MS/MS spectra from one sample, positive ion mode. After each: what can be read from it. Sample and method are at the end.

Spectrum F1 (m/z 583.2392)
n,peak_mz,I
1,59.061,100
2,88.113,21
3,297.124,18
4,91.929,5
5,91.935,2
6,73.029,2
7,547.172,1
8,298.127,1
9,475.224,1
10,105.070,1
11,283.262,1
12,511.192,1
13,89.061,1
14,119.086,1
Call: Small ions: 88.113 C5H14N+, 59.061 C2H7N2+. No confident formula. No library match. Eluted at 165 s.

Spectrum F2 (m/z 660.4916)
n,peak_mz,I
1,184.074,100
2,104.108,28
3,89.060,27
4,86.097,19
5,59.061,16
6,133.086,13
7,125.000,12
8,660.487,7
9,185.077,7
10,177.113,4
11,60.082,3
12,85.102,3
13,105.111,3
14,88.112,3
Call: Small ions: 104.108 C5H14NO+, 89.060 C4H9O2+, 86.097 C5H12N+, 59.061 C2H7N2+. Often a marker: 104.108 (choline), 89.060 (polyethylene glycol unit); isomers are possible. No confident formula. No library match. Eluted at 166 s.

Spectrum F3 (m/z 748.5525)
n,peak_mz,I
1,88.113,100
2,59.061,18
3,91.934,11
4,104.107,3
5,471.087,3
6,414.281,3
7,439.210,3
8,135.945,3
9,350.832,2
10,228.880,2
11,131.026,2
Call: Small ions: 88.113 C5H14N+, 59.061 C2H7N2+. No confident formula. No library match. Eluted at 191 s.

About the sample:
Species: Homo sapiens
Mass spectrometer: Q-Exactive
Preparation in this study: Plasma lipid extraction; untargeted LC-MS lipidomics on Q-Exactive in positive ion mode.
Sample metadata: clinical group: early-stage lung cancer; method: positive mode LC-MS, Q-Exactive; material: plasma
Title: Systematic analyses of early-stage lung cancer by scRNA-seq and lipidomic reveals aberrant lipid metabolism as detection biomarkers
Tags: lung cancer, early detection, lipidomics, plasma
